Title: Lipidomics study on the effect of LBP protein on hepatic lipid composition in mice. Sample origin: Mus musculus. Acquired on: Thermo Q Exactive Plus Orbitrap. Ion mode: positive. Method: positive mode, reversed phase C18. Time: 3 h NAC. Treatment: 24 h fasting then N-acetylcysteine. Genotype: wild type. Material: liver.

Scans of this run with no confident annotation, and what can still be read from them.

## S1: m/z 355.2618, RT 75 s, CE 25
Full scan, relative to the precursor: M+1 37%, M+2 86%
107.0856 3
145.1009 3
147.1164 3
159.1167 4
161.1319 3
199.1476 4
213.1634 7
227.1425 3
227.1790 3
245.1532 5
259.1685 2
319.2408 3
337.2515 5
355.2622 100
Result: Mass differences fit H2O to 337.2515, 2 H2O to 319.2408. C24H35O2+; most likely C24H38O4 as [M+H-2H2O]+. No structure assigned. Class: Steroids and steroid derivatives. Confidence 0.86.
Ranked candidates for C24H38O4 [M+H-2H2O]+: 0.14 Apocholic acid, CC(CCC(=O)O)C1CCC2=C3CCC4CC(O)CCC4(C)C3CC(O)C21C | 0.08 CC(CCC(=O)O)C1CCC2C3C(O)CC4CCC=CC4(C)C3CC(O)C12C | 0.78 not listed

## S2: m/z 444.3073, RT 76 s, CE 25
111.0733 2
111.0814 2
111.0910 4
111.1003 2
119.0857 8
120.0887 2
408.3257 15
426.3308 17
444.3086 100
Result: Tentative composition C22H47KNO5+. This ion alone may not settle the call. The spectrum may be mixed.

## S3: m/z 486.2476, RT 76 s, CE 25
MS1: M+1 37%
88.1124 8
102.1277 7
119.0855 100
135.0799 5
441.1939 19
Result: Low-mass fragments fit 119.0855 C9H11+, 102.1277 C6H16N+, 88.1124 C5H14N+. No formula scored well. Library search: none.

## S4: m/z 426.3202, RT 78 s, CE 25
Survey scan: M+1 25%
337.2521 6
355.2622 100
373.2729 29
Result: [M+NH4]+ of C24H40O5; best candidate, uncertain: cholic acid, CC(CCC(=O)O)C1CCC2C3C(O)CC4CC(O)CCC4(C)C3CC(O)C12C. Class: Steroids and steroid derivatives. Confidence 0.64.
Ranked candidates for C24H40O5 [M+NH4]+: 0.64 cholic acid, CC(CCC(=O)O)C1CCC2C3C(O)CC4CC(O)CCC4(C)C3CC(O)C12C | 0.04 avicholic acid, CC(CCC(=O)O)C1C(O)CC2C3C(O)CC4CC(O)CCC4(C)C3CCC21C | 0.32 not listed

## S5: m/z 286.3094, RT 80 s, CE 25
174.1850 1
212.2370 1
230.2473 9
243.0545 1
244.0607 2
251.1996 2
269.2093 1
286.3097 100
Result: Mass differences fit C4H8 to 230.2473. Tentative composition C18H40NO+. Confidence 0.65.

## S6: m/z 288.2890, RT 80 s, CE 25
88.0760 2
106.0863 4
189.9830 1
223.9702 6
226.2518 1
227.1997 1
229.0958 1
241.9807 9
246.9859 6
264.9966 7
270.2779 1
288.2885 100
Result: Low-mass fragments fit 106.0863 C4H12NO2+, 88.0760 C4H10NO+. No formula scored well. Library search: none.

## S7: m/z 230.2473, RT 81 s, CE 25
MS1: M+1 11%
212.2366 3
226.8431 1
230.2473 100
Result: Mass differences fit H2O to 212.2366. Composition C14H32NO+; not identified further. This scan alone may not settle the call.

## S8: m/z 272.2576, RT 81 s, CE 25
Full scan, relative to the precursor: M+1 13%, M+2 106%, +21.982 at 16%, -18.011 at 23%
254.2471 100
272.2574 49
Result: Mass differences fit H2O to 254.2471. Composition C16H34NO2+; not identified further. This scan alone may not settle the call.

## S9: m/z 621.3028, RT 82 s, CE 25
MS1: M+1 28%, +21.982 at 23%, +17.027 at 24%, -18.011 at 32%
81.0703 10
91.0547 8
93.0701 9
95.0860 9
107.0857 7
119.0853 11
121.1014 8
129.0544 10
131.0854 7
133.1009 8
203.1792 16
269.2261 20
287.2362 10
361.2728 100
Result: A weak lead: LPI 20:4, C29H49O12P, [M+H]+. Confidence 0.63.

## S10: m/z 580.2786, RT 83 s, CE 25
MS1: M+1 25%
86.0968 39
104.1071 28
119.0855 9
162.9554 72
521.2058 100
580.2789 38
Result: Mass differences fit C3H9N to 521.2058. A weak lead: LPC 20:5, C28H48NO7P, [M+K]+. Confidence 0.56.

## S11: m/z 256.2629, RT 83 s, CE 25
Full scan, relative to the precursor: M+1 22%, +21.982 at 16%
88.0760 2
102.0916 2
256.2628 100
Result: C16H34NO+; most likely C16H33NO as [M+H]+. No structure assigned. Confidence 0.89.
Ranked candidates for C16H33NO [M+H]+: 0.30 Palmitamide, CCCCCCCCCCCCCCCC(N)=O | 0.06 N-methylpentadecanamide, CCCCCCCCCCCCCCC(=O)NC | 0.03 N-tetradecylacetamide, CCCCCCCCCCCCCCNC(C)=O | 0.61 not listed

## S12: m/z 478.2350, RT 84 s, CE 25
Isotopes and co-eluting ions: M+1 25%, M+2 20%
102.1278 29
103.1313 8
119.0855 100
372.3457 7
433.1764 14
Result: Low-mass fragments fit 119.0855 C9H11+, 102.1278 C6H16N+. No formula scored well. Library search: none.

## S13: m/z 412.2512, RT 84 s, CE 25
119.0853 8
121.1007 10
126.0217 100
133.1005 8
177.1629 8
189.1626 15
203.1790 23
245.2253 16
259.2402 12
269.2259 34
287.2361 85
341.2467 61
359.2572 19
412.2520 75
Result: A weak lead: FA 20:4 amide of taurine, C22H37NO4S, [M+H]+. Confidence 0.64. The spectrum may be mixed.

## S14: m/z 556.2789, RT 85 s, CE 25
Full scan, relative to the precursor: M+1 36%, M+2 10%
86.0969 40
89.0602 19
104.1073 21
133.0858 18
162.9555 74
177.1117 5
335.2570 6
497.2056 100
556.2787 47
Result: Likely the lipid LPC 18:3 (C26H48NO7P, [M+K]+). This ion alone may not settle the call. Confidence 0.79.

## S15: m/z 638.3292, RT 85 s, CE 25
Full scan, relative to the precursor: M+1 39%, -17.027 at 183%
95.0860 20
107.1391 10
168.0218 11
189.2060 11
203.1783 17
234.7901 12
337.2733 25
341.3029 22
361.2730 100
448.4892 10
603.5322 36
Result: A weak lead: LPI 20:4, C29H49O12P, [M+NH4]+. This scan alone may not settle the call. Confidence 0.67.

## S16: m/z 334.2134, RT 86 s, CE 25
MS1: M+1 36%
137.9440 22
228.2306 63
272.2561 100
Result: Composition C18H33KNO2+; not identified further. This ion alone may not settle the call.

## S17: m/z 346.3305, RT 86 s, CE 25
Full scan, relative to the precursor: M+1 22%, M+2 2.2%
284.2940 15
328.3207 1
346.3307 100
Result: [M+H]+ of C20H43NO3; a weak lead is 2-[2-(2-hydroxyethoxy)ethyl-tetradecylamino]ethanol, CCCCCCCCCCCCCCN(CCO)CCOCCO or something close to it. Class: Organonitrogen compounds. Confidence 0.65.
Ranked candidates for C20H43NO3 [M+H]+: 0.65 2-[2-(2-hydroxyethoxy)ethyl-tetradecylamino]ethanol, CCCCCCCCCCCCCCN(CCO)CCOCCO | 0.35 not listed

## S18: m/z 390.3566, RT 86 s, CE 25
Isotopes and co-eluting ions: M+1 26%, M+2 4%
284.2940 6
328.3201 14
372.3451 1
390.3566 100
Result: Tentative composition C22H48NO4+. Confidence 0.60.
Ranked candidates for C22H47NO4 [M+H]+: 0.26 CCCCCCCCCCCCCCN(CCOCCO)CCOCCO | 0.74 not listed

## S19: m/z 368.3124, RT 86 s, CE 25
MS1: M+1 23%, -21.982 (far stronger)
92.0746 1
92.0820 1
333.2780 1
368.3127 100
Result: Mass differences fit H2O + NH3 to 333.2780. Composition C20H43NNaO3+; not identified further. This ion alone may not settle the call.

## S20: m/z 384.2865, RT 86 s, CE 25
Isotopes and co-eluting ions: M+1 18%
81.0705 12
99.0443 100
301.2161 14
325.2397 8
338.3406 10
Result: [M+K]+ of C20H43NO3; a weak lead is 2-[2-(2-hydroxyethoxy)ethyl-tetradecylamino]ethanol, CCCCCCCCCCCCCCN(CCO)CCOCCO or something close to it. Class: Organonitrogen compounds. This ion alone may not settle the call. Confidence 0.60.

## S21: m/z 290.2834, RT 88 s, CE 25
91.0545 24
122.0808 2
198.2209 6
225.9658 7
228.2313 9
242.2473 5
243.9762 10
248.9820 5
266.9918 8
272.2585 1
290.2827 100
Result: Low-mass fragments fit 91.0545 C7H7+. Commonly read as 91.0545 (benzyl or tropylium), though other structures fit. No formula scored well. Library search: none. The spectrum may be mixed.

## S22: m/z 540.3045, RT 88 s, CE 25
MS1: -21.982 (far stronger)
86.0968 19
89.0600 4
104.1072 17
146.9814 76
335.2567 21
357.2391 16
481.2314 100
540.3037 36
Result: Mass differences fit C3H9N to 481.2314. A weak lead: LPC 18:3, C26H48NO7P, [M+Na]+. Confidence 0.63.

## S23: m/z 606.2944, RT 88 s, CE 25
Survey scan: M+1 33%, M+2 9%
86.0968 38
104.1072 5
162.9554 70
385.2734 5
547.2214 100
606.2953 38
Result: Mass differences fit C3H9N to 547.2214. Likely the lipid LPC 22:6 (C30H50NO7P, [M+K]+). This ion alone may not settle the call. Confidence 0.79.

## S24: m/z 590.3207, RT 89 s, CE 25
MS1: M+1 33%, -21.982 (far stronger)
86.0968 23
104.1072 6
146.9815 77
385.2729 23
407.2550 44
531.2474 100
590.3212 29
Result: Likely the lipid LPC 22:6 (C30H50NO7P, [M+Na]+). Confidence 0.73.

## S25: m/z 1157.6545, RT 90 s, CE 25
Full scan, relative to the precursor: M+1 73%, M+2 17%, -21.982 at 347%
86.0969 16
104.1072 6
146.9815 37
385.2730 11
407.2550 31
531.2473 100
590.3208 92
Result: Composition C60H100N2NaO14P2+; not identified further. Much of the strong signal is not assigned to this ion.

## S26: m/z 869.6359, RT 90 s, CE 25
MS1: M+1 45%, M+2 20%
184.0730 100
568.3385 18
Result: A weak lead: PC 40:5;O, C48H86NO9P, [M+NH4]+. Confidence 0.57.

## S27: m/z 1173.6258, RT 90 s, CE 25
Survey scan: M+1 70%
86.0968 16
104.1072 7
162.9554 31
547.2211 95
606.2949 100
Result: Tentative composition C60H100KN2O14P2+. This ion alone may not settle the call. Much of the strong signal is not assigned to this ion.

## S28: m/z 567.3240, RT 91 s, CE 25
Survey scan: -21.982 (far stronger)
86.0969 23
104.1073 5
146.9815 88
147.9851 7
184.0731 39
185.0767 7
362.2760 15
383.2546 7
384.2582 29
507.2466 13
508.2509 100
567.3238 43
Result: Mass differences fit C3H9N to 508.2509. Composition C28H50NNaO7P+; not identified further. Class: Glycerophospholipids. The selected precursor is its M+1 isotope peak. Confidence 0.98.

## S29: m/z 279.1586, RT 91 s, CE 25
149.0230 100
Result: C16H23O4+; most likely C16H22O4 as [M+H]+. No structure assigned. Class: Benzene and substituted derivatives. Confidence 0.99.
Ranked candidates for C16H22O4 [M+H]+: 0.30 Dibutyl phthalate, CCCCOC(=O)c1ccccc1C(=O)OCCCC | 0.07 Diisobutyl phthalate, CC(C)COC(=O)c1ccccc1C(=O)OCC(C)C | 0.05 MEHP, CCCCC(CC)COC(=O)c1ccccc1C(=O)O | 0.58 not listed
